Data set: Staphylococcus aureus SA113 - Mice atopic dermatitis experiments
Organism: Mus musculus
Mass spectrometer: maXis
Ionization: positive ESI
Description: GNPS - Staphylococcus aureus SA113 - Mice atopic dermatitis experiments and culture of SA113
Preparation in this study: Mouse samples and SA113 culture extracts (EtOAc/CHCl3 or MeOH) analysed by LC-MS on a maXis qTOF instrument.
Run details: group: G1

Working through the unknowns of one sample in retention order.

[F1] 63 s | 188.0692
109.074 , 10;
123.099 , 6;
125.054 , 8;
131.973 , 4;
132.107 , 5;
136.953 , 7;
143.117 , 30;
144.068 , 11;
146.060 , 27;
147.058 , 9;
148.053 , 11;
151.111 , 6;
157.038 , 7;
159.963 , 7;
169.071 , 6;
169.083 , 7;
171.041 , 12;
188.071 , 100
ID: Composition C11H10NO2+; not identified further. Another ion of the same compound would help confirm this.

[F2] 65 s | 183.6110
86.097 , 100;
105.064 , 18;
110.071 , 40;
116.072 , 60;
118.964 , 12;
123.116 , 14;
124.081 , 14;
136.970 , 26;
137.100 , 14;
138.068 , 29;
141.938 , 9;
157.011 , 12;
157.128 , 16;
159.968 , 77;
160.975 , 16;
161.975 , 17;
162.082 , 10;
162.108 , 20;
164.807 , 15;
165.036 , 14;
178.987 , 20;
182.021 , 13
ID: Unassigned.

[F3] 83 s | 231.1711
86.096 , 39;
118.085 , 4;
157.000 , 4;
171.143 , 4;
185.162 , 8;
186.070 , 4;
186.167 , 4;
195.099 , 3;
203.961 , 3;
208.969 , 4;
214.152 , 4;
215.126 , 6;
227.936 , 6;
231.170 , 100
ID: Tentatively H-Ile-Val-OH, CCC(C)C(N)C(=O)NC(C(=O)O)C(C)C or a related isomer (C11H22N2O3, [M+H]+). Likely class: Carboxylic acids and derivatives. This scan alone may not settle the call.
Candidates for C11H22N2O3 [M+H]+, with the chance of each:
42% H-Ile-Val-OH, CCC(C)C(N)C(=O)NC(C(=O)O)C(C)C
5% Leucylvaline, CC(C)CC(N)C(=O)NC(C(=O)O)C(C)C
53% something else
Annotated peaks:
86.096 C5H12N+
231.170 precursor

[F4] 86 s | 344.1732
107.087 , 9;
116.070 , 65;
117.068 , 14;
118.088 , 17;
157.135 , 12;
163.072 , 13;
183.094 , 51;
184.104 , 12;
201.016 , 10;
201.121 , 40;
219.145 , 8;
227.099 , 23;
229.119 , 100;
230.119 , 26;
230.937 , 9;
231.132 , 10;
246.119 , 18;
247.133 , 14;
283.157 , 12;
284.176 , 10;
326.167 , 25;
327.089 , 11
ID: Neutral losses: H2O to 326.167. By mass alone: 118.088 C5H12NO2+, 116.070 C5H10NO2+, 107.087 C8H11+.

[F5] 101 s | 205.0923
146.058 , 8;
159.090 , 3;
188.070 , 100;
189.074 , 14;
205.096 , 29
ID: Formula candidates: C9H12F3N2+ (score 0.37, explains 45%); C9H14N2NaO2+ (score 0.17, explains 77%).

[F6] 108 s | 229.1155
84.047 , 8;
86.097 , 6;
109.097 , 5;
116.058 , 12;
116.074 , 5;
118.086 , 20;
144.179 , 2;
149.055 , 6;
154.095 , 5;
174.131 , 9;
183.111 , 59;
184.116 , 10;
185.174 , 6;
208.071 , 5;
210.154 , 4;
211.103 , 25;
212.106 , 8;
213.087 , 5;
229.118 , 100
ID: Composition C10H17N2O4+; not identified further. This scan alone may not settle the call.

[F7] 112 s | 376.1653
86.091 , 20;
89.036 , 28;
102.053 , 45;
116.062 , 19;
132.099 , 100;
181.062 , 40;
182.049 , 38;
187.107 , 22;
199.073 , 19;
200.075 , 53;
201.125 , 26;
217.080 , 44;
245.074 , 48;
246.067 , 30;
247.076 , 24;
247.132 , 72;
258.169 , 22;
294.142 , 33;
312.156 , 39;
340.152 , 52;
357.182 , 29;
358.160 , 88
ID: Neutral losses: H2O to 358.160.

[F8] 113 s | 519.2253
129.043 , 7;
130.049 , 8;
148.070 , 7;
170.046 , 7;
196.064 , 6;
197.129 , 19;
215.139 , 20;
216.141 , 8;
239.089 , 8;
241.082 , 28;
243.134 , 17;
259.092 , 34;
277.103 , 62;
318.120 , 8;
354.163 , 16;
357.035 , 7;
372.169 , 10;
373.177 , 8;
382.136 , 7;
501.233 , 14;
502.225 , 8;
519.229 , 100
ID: Ion C21H35N4O11+, likely [M+H]+ of C21H34N4O11; structure open. Likely class: Polypeptides. This scan alone may not settle the call.
Annotated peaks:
148.070 C4H10N3O3+
170.046 C7H8NO4+
197.129 C10H17N2O2+
215.139 C10H19N2O3+
239.089 C7H15N2O7+
241.082 C10H13N2O5+
243.134 C11H19N2O4+
259.092 C10H15N2O6+
277.103 C10H17N2O7+
318.120 C13H20NO8+
373.177 C20H25N2O5+
382.136 C14H24NO11+
519.229 precursor
